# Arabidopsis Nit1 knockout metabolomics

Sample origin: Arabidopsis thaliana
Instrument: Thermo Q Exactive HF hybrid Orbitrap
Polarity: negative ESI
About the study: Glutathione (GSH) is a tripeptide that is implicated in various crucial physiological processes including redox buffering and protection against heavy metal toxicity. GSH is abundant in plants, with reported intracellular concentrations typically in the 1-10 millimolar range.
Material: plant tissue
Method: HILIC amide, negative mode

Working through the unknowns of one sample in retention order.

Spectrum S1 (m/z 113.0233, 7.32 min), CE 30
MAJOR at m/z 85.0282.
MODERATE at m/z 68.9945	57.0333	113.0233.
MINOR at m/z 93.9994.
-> C5H5O3-; most likely C5H6O3 as [M-H]-. No structure assigned. The spectrum may be mixed.
Chance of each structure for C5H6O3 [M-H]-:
  CC1=C(O)C(=O)CO1 39%
  2-methyloxolane-3,4-dione, CC1OCC(=O)C1=O 6%
  3-hydroxy-2H-pyran-5-one, O=C1C=C(O)COC1 4%
  other 51%
Fragment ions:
  113.0233 C5H5O3- (precursor)
  85.0282 C4H5O2- loss of CO
  57.0333 C3H5O- loss of C2O2

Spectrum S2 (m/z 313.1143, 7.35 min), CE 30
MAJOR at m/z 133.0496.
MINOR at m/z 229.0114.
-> Ion formula probably C11H21O10-.
Fragment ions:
  133.0496 C5H9O4- loss of C6H12O6

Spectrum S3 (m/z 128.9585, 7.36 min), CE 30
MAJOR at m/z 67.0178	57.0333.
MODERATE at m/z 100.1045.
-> Ion formula probably C3HN2S2-. Some main peaks are unassigned, so the spectrum may be mixed.

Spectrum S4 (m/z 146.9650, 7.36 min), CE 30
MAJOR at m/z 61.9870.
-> Reads as inorganic or metal-containing ion. A better scan would help confirm this.

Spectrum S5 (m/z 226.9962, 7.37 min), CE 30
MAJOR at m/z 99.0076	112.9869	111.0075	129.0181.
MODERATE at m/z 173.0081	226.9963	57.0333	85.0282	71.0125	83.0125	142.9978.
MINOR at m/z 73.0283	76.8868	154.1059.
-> C6H8ClO7-; most likely C6H9ClO7 as [M-H]-. No structure assigned.
Chance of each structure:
  O=C1OC(C(O)CO)C2(O)OC12O as [M+Cl]- 8%
  5-[(1S)-1,2-dihydroxyethyl]-4-hydroperoxyoxolane-2,3-dione, O=C1OC(C(O)CO)C(OO)C1=O as [M+Cl]- 7%
  5-[(1S)-1,2-dihydroxyethyl]-3,3-dihydroxyoxolane-2,4-dione, O=C1OC(C(O)CO)C(=O)C1(O)O as [M+Cl]- 6%
  O=C(O)C(O)C(O)C(Cl)C(O)C(=O)O as [M-H]- (in silico) 4%
  other 75%
Fragment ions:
  226.9963 C6H8ClO7- (precursor)
  173.0081 C6H5O6- loss of H3ClO
  142.9978 C5H3O5- loss of CH5ClO2
  129.0181 C5H5O4- loss of CH3ClO3
  112.9869 C4HO4- loss of C2H7ClO3
  111.0075 C5H3O3- loss of CH5ClO4
  99.0076 C4H3O3- loss of C2H5ClO4
  85.0282 C4H5O2- loss of C2H3ClO5
  83.0125 C4H3O2- loss of C2H5ClO5
  73.0283 C3H5O2- loss of C3H3ClO5
  71.0125 C3H3O2- loss of C3H5ClO5
  57.0333 C3H5O- loss of C3H3ClO6

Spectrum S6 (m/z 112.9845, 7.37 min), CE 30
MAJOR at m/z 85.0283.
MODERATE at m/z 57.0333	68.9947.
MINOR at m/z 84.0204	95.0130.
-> Losses from the precursor: CO2 to 68.9947.

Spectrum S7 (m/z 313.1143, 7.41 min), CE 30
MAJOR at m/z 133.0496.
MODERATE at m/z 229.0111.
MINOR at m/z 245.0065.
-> Ion formula probably C11H21O10-.
Fragment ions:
  133.0496 C5H9O4- loss of C6H12O6

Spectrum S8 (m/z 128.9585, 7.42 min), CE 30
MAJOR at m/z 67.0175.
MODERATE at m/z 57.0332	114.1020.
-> Ion formula probably C3HN2S2-. Some main peaks are unassigned, so the spectrum may be mixed.

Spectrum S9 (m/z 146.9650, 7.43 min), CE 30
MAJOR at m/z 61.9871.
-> Reads as inorganic or metal-containing ion. A better scan would help confirm this.

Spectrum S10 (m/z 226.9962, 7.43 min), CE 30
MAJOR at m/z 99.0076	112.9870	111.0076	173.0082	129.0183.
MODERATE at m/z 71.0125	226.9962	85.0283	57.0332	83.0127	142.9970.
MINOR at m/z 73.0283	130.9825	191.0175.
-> C6H8ClO7-; most likely C6H9ClO7 as [M-H]-. No structure assigned.
Chance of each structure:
  O=C1OC(C(O)CO)C2(O)OC12O as [M+Cl]- 8%
  5-[(1S)-1,2-dihydroxyethyl]-4-hydroperoxyoxolane-2,3-dione, O=C1OC(C(O)CO)C(OO)C1=O as [M+Cl]- 7%
  5-[(1S)-1,2-dihydroxyethyl]-3,3-dihydroxyoxolane-2,4-dione, O=C1OC(C(O)CO)C(=O)C1(O)O as [M+Cl]- 6%
  O=C(O)C(O)C(O)C(Cl)C(O)C(=O)O as [M-H]- (in silico) 4%
  other 75%
Fragment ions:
  226.9962 C6H8ClO7- (precursor)
  173.0082 C6H5O6- loss of H3ClO
  142.9970 C5H3O5- loss of CH5ClO2
  129.0183 C5H5O4- loss of CH3ClO3
  112.9870 C4HO4- loss of C2H7ClO3
  111.0076 C5H3O3- loss of CH5ClO4
  99.0076 C4H3O3- loss of C2H5ClO4
  85.0283 C4H5O2- loss of C2H3ClO5
  83.0127 C4H3O2- loss of C2H5ClO5
  73.0283 C3H5O2- loss of C3H3ClO5
  71.0125 C3H3O2- loss of C3H5ClO5
  57.0332 C3H5O- loss of C3H3ClO6

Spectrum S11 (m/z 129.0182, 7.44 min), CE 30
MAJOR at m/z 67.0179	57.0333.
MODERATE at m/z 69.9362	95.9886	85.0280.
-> By mass alone: 85.0280 C4H5O2-, 57.0333 C3H5O-. The spectrum may be mixed.

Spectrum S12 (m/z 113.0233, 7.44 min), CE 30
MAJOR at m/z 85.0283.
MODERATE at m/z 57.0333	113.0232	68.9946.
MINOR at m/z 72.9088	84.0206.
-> Losses from the precursor: CO to 85.0283. By mass alone: 85.0283 C4H5O2-, 57.0333 C3H5O-. The spectrum may be mixed.

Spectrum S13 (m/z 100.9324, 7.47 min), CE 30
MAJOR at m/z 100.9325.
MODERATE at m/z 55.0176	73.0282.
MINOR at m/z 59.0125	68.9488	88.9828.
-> No annotation. The spectrum may be mixed.

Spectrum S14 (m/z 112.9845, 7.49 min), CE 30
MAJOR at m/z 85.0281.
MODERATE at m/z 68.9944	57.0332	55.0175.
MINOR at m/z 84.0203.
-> Losses from the precursor: CO2 to 68.9944.

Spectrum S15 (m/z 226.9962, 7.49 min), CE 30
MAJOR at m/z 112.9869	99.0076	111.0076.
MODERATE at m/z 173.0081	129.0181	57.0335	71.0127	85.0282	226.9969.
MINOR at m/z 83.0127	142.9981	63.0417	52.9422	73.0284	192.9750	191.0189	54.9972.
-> C6H8ClO7-; most likely C6H9ClO7 as [M-H]-. No structure assigned.
Chance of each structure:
  O=C1OC(C(O)CO)C2(O)OC12O as [M+Cl]- 8%
  5-[(1S)-1,2-dihydroxyethyl]-4-hydroperoxyoxolane-2,3-dione, O=C1OC(C(O)CO)C(OO)C1=O as [M+Cl]- 7%
  5-[(1S)-1,2-dihydroxyethyl]-3,3-dihydroxyoxolane-2,4-dione, O=C1OC(C(O)CO)C(=O)C1(O)O as [M+Cl]- 6%
  O=C(O)C(O)C(O)C(Cl)C(O)C(=O)O as [M-H]- (in silico) 4%
  other 75%
Fragment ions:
  226.9969 C6H8ClO7- (precursor)
  173.0081 C6H5O6- loss of H3ClO
  142.9981 C5H3O5- loss of CH5ClO2
  129.0181 C5H5O4- loss of CH3ClO3
  112.9869 C4HO4- loss of C2H7ClO3
  111.0076 C5H3O3- loss of CH5ClO4
  99.0076 C4H3O3- loss of C2H5ClO4
  85.0282 C4H5O2- loss of C2H3ClO5
  83.0127 C4H3O2- loss of C2H5ClO5
  71.0127 C3H3O2- loss of C3H5ClO5
  57.0335 C3H5O- loss of C3H3ClO6

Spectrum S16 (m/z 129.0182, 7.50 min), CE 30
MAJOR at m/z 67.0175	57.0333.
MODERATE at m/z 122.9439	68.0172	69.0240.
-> Ion formula probably C5H5O4-. The spectrum may be mixed.
Fragment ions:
  67.0175 C4H3O- loss of CH2O3
  57.0333 C3H5O- loss of C2O3

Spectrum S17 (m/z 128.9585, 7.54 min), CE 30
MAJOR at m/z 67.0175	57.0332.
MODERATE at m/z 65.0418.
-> Ion formula probably C3HN2S2-. Some main peaks are unassigned, so the spectrum may be mixed. The spectrum may be mixed.

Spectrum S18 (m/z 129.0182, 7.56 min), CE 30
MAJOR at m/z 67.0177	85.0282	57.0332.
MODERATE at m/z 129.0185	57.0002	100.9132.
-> Losses from the precursor: CO2 to 85.0282. By mass alone: 85.0282 C4H5O2-, 57.0332 C3H5O-.

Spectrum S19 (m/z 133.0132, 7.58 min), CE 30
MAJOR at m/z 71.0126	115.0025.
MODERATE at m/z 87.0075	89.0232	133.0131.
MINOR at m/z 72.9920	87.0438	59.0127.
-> Losses from the precursor: H2O to 115.0025. By mass alone: 115.0025 C4H3O4-, 89.0232 C3H5O3-, 87.0075 C3H3O3-, 72.9920 C2HO3-, 71.0126 C3H3O2-. Possible markers: 89.0232 (lactate). The spectrum may be mixed.

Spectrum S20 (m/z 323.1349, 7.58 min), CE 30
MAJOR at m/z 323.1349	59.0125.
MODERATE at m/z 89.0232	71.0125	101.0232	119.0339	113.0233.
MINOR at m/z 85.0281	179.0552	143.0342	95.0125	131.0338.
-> Formula candidates: C13H23O9- (95% of fragment height); C14H19N4O5- (95% of fragment height). If C13H23O9-: peaks explained: 179.0552 C6H11O6-, 143.0342 C6H7O4-, 119.0339 C4H7O4-, 113.0233 C5H5O3-, 101.0232 C4H5O3-, 89.0232 C3H5O3-, 85.0281 C4H5O2-, 71.0125 C3H3O2-, 59.0125 C2H3O2-.

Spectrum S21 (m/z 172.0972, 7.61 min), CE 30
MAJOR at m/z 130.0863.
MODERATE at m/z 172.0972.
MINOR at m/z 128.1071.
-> Tentatively N-acetyl-l-leucine, CC(=O)NC(CC(C)C)C(=O)O or a related isomer (C8H15NO3, [M-H]-). Likely class: Carboxylic acids and derivatives.
Chance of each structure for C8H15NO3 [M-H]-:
  N-acetyl-l-leucine, CC(=O)NC(CC(C)C)C(=O)O 52%
  N-Acetyl-allo-isoleucine, CCC(C)C(NC(C)=O)C(=O)O 19%
  other 29%
Fragment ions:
  172.0972 C8H14NO3- (precursor)
  130.0863 C6H12NO2- loss of C2H2O
  128.1071 C7H14NO- loss of CO2

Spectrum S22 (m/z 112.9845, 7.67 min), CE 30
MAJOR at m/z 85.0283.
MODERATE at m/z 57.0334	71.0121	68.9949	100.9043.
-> Losses from the precursor: CO2 to 68.9949.

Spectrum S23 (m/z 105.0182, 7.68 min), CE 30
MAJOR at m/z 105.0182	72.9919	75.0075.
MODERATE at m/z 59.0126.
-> Ion formula probably C3H5O4-.
Fragment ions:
  105.0182 C3H5O4- (precursor)
  75.0075 C2H3O3- loss of CH2O
  72.9919 C2HO3- loss of CH4O
  59.0126 C2H3O2- loss of CH2O2

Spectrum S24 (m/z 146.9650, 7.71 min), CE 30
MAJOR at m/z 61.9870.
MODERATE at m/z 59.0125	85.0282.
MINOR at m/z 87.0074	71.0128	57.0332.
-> Not annotated.

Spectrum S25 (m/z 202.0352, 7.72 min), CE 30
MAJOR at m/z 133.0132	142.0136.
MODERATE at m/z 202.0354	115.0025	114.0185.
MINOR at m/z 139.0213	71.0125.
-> Ion formula probably C7H8NO6-. A better scan would help confirm this. The spectrum may be mixed.
Fragment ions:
  202.0354 C7H8NO6- (precursor)
  142.0136 C5H4NO4- loss of C2H4O2
  133.0132 C4H5O5- loss of C3H3NO
  115.0025 C4H3O4- loss of C3H5NO2
  114.0185 C4H4NO3- loss of C3H4O3
